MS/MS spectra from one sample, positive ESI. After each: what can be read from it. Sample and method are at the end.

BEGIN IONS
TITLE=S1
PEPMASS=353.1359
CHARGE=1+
120.0806 999 C8H10N+
121.0840 838
142.0498 350 C6H8NO3+
114.0549 345 C5H8NO2+
167.0897 294
166.0864 282 C9H12NO2+
143.0533 225
84.0442 224 C4H6NO+
115.0582 125
206.0817 124 C11H12NO3+
187.0947 117
233.0999 92
279.1061 90
224.0922 82 C11H14NO4+
68.0493 81 C4H6N+
131.0493 81 C9H7O+
132.0523 79
104.0572 73
96.0442 60 C5H6NO+
103.0539 60 C8H7+
70.0649 50 C4H8N+
186.0916 45 C12H12NO+
95.0601 42 C5H7N2+
232.0966 41 C13H14NO3+
220.0956 40
216.0668 40
124.0870 39
84.0805 38
278.1041 37
230.1828 36
86.0964 34
136.0871 32
299.3146 31
END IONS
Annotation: Tentatively O=C(O)CCC(NCC(=O)NC(Cc1ccccc1)C(=O)O)C(=O)O or a related isomer (C16H20N2O7, [M+H]+). Likely class: Carboxylic acids and derivatives. Estimated probability 0.51. RT = 2.9 min.
Possible structures for C16H20N2O7 [M+H]+ (probability): 0.11 O=C(O)CCC(NCC(=O)NC(Cc1ccccc1)C(=O)O)C(=O)O; 0.89 something else

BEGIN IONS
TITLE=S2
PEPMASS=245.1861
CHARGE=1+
86.0962 999 C5H12N+
86.0598 453 C4H8NO+
70.0649 175 C4H8N+
120.0807 155 C8H10N+
69.0696 112 C5H9+
72.0805 47 C4H10N+
98.0598 43 C5H8NO+
154.0738 32
END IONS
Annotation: Tentatively Leucylleucine, CC(C)CC(N)C(=O)NC(CC(C)C)C(=O)O or a related isomer (C12H24N2O3, [M+H]+). Likely class: Carboxylic acids and derivatives. Estimated probability 0.69. RT = 2.9 min.
Possible structures for C12H24N2O3 [M+H]+ (probability): 0.10 Leucylleucine, CC(C)CC(N)C(=O)NC(CC(C)C)C(=O)O; 0.05 Isoleucylisoleucine, CCC(C)C(N)C(=O)NC(C(=O)O)C(C)CC; 0.04 H-Leu-Ile-OH, CCC(C)C(NC(=O)C(N)CC(C)C)C(=O)O; 0.81 something else

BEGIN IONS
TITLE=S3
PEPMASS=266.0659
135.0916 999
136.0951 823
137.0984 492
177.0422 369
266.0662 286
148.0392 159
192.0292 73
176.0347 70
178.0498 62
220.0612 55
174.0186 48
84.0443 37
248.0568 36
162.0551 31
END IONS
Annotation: Best ion formula, uncertain: C12H12NO6+. This ion alone may not settle the call. Some main peaks are unassigned, so the spectrum may be mixed. RT = 2.9 min

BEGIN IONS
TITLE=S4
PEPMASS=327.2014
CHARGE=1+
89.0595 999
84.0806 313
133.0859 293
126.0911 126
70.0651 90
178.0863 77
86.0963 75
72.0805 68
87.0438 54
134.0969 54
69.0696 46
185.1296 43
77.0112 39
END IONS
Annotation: Fragments with one fitting formula: 134.0969 C9H12N+, 133.0859 C6H13O3+, 126.0911 C7H12NO+, 89.0595 C4H9O2+, 87.0438 C4H7O2+, 86.0963 C5H12N+, 84.0806 C5H10N+, 72.0805 C4H10N+, 70.0651 C4H8N+. Possible markers: 133.0859 (polyethylene glycol unit), 89.0595 (polyethylene glycol unit), 84.0806 (lysine or pipecolate immonium). RT = 3.0 min

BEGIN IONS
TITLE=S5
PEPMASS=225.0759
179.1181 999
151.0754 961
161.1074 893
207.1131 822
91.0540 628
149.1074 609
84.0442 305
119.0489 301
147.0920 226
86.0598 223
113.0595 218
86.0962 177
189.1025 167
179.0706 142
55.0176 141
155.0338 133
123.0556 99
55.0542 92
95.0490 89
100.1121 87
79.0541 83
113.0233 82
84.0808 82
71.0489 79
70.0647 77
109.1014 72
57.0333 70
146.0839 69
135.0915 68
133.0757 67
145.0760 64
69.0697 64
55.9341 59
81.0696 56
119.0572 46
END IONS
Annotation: Neutral losses: CH2O2 to 179.0706, C2H2O3 to 151.0754. Fragments with one fitting formula: 155.0338 C7H7O4+, 151.0754 C9H11O2+, 147.0920 C9H11N2+, 145.0760 C9H9N2+, 133.0757 C8H9N2+, 123.0556 C6H7N2O+, 113.0595 C6H9O2+, 113.0233 C5H5O3+, 95.0490 C6H7O+, 91.0540 C7H7+, 86.0598 C4H8NO+, 84.0442 C4H6NO+, 81.0696 C6H9+, 79.0541 C6H7+, 71.0489 C4H7O+, 70.0647 C4H8N+, 69.0697 C5H9+, 57.0333 C3H5O+, 55.0542 C4H7+, 55.0176 C3H3O+. Possible markers: 91.0540 (benzyl or tropylium), 84.0442 (glutamate or glutamine fragment). RT = 3.0 min

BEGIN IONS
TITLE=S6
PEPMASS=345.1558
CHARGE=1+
110.0711 999 C5H8N3+
152.0819 574 C7H10N3O+
180.0770 207 C8H10N3O2+
86.0962 198 C5H12N+
200.1393 59
132.1018 42 C6H14NO2+
157.0602 34
70.0650 33
72.0805 33
END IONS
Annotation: Tentatively CC(=O)NC(Cc1cnc[nH]1)C(=O)NC(Cc1ccccc1)C(=O)O or a related isomer (C17H20N4O4, [M+H]+). Likely class: Carboxylic acids and derivatives. Estimated probability 0.54. RT = 3.1 min.
Possible structures for C17H20N4O4 [M+H]+ (probability): 0.54 CC(=O)NC(Cc1cnc[nH]1)C(=O)NC(Cc1ccccc1)C(=O)O; 0.46 something else

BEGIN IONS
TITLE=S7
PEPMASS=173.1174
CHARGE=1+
57.0701 999 C4H9+
72.9374 244
90.9481 152
90.9036 108
71.9296 80
107.9509 69
67.0544 46 C5H7+
89.9401 41
55.0544 37
70.0654 32
115.0549 32
END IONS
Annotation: Best ion formula, uncertain: C9H17O3+. Estimated probability 0.67. RT = 3.1 min

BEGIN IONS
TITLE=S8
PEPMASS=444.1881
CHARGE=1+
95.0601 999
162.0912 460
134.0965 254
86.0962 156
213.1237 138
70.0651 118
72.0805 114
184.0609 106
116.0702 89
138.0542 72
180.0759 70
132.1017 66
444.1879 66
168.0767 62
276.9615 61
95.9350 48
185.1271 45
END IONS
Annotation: Formula candidates: C21H26N5O6+ (score 0.60, explains 83%). Top candidate: [M+H]+ of C21H25N5O6. If C21H26N5O6+: fragments: 213.1237 C10H17N2O3+, 180.0759 C8H10N3O2+, 168.0767 C7H10N3O2+, 162.0912 C10H12NO+, 138.0542 C7H8NO2+, 134.0965 C9H12N+, 132.1017 C6H14NO2+, 116.0702 C5H10NO2+, 95.0601 C5H7N2+, 86.0962 C5H12N+, 72.0805 C4H10N+, 70.0651 C4H8N+. RT = 3.2 min

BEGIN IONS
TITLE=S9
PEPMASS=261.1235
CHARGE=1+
70.0649 999 C4H8N+
86.0962 849 C5H12N+
120.0807 743 C8H10N+
136.0757 599 C8H10NO+
84.0442 268 C4H6NO+
86.0598 265 C4H8NO+
60.0443 207 C2H6NO+
107.0490 167 C7H7O+
132.1019 156
98.0599 155 C5H8NO+
68.0492 131 C4H6N+
114.0550 89 C5H8NO2+
69.0697 74 C5H9+
261.1247 72 C14H17N2O3+ (precursor)
91.0540 72 C7H7+
154.0738 54
187.1236 44 C12H15N2+ loss of C2H2O3
155.0810 43 C7H11N2O2+
65.0384 43 C5H5+
119.0491 42 C8H7O+
172.0441 42
170.0688 41
163.0151 41
113.0709 36
83.0489 31
98.9837 31
END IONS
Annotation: Likely cyclo(tyrosyl-prolyl), O=C1NC(Cc2ccc(O)cc2)C(=O)N2CCCC12 or a close isomer (C14H16N2O3, [M+H]+). Likely class: Carboxylic acids and derivatives. Estimated probability 0.72. RT = 3.3 min.
Possible structures for C14H16N2O3 [M+H]+ (probability): 0.28 cyclo(Phe-4-Hyp), O=C1C(Cc2ccccc2)N=C(O)C2CC(O)CN12; 0.25 cyclo(tyrosyl-prolyl), O=C1NC(Cc2ccc(O)cc2)C(=O)N2CCCC12; 0.12 cyclo(-L-Phe-D-6-Hyp), O=C1C(Cc2ccccc2)N=C(O)C2(O)CCCN12; 0.35 something else

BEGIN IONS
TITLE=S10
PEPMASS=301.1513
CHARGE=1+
70.0649 999 C4H8N+
130.0497 208 C5H8NO3+
84.0443 117 C4H6NO+
86.0962 97 C5H12N+
187.0712 89 C7H11N2O4+
170.0448 71 C7H8NO4+
127.0865 70 C6H11N2O+
204.0986 68 C7H14N3O4+ loss of C5H7NO
147.0751 53
70.9823 46
END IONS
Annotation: Tentatively Pro-Gly-Gln, NC(=O)CCC(NC(=O)CNC(=O)C1CCCN1)C(=O)O or a related isomer (C12H20N4O5, [M+H]+). Likely class: Polypeptides. Estimated probability 0.52. RT = 3.3 min.
Possible structures for C12H20N4O5 [M+H]+ (probability): 0.31 Pro-Gly-Gln, NC(=O)CCC(NC(=O)CNC(=O)C1CCCN1)C(=O)O; 0.69 something else

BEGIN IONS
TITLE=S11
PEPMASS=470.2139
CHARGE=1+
227.1027 999 C10H15N2O4+
244.1180 394 C11H18NO5+
198.1124 351 C10H16NO3+
339.1192 341 C15H19N2O7+
470.2142 189 C21H32N3O9+ (precursor)
130.0495 161 C5H8NO3+
86.0960 116 C5H12N+
70.0648 99 C4H8N+
97.0758 66 C5H9N2+
357.1291 63 C15H21N2O8+
72.0807 50 C4H10N+
69.0696 45 C5H9+
84.0444 44 C4H6NO+
213.1244 39
END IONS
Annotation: Best ion formula, uncertain: C21H32N3O9+. This ion alone may not settle the call. Estimated probability 0.63. RT = 3.3 min

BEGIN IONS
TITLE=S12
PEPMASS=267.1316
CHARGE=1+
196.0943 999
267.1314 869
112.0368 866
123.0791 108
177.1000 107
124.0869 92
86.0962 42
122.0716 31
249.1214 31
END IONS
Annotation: Fragments with one fitting formula: 124.0869 C6H10N3+. Formula candidates: C11H20N2NaO4+ (score 0.23, explains 76%). RT = 3.3 min

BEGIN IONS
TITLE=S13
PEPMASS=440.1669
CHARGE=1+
120.0807 999 C8H10N+
190.0711 496 C7H12NO5+
144.0656 370 C6H10NO3+
132.0656 227 C5H10NO3+
148.0758 222 C9H10NO+
134.0965 213 C9H12N+
263.1031 202 C13H15N2O4+
178.0716 184 C6H12NO5+
86.0598 179 C4H8NO+
235.1085 147 C12H15N2O3+
265.1033 147 C9H17N2O7+
201.1024 115 C12H13N2O+
70.0649 94 C4H8N+
215.1181 84 C13H15N2O+
259.1080 79 C14H15N2O3+
233.0927 78 C12H13N2O3+
202.0710 76 C8H12NO5+
160.0601 62 C6H10NO4+
213.1239 55 C10H17N2O3+
114.0549 54 C5H8NO2+
116.0344 52 C4H6NO3+
86.0964 45 C5H12N+
219.0985 43
116.0705 42 C5H10NO2+
88.0391 36
223.1085 32
END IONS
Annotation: Best ion formula, uncertain: C19H26N3O9+. Estimated probability 0.57. RT = 3.4 min

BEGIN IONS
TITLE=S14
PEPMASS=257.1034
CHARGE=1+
257.1032 999 C13H13N4O2+ (precursor)
116.0703 439
70.0648 325 C4H8N+
239.0928 316 C13H11N4O+ loss of H2O
72.0804 203
211.0981 136 C12H11N4+ loss of CH2O2
213.1136 136 C12H13N4+ loss of CO2
184.0743 130 C10H8N4+•
196.0867 115 C12H10N3+ loss of CH3NO2
198.0664 84 C11H8N3O+ loss of C2H5NO
186.1023 76 C11H12N3+ loss of C2HNO2
114.0909 70
185.0829 60 C10H9N4+ loss of C3H4O2
171.0662 57 C9H7N4+ loss of C4H6O2
102.0910 56
224.0694 55 C12H8N4O+•
212.1060 52 C12H12N4+•
198.0887 50
81.0695 44 C6H9+
158.0834 35
172.0865 35 C10H10N3+ loss of C3H3NO2
214.2437 34
252.7261 30
60.8896 25
END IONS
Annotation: Ion C13H13N4O2+, likely [M+H]+ of C13H12N4O2; structure open. Estimated probability 0.84. RT = 3.4 min

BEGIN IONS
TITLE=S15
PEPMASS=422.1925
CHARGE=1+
146.0966 999 C10H12N+
120.0807 303 C8H10N+
261.1240 222 C14H17N2O3+
70.0650 197 C4H8N+
190.0865 73 C11H12NO2+
249.1248 72
84.0809 70 C5H10N+
102.0546 65 C4H8NO2+
221.1297 62
130.0860 53 C6H12NO2+
190.0620 53
218.0558 53 C10H8N3O3+
159.1127 52 C7H15N2O2+
378.2057 52
72.0807 48 C4H10N+
86.0956 47 C5H12N+
215.1190 44
102.0908 42 C5H12NO+
74.0806 38
END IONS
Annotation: Best ion formula, uncertain: C20H28N3O7+. Estimated probability 0.51. RT = 3.4 min

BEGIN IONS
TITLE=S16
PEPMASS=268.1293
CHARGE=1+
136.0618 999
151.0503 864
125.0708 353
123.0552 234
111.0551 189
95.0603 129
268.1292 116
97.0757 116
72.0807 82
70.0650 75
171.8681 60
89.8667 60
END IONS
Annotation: Fragments with one fitting formula: 136.0618 C5H6N5+, 125.0708 C6H9N2O+, 123.0552 C6H7N2O+, 111.0551 C5H7N2O+, 97.0757 C5H9N2+, 95.0603 C5H7N2+, 72.0807 C4H10N+, 70.0650 C4H8N+. Possible markers: 136.0618 (protonated adenine). RT = 3.4 min

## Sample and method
Organism or sample type: Amycolatopsis japonicum
MS platform: Orbitrap ID-X
Preparation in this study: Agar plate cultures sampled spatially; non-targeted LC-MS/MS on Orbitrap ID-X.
Setting: agar plate
Dataset: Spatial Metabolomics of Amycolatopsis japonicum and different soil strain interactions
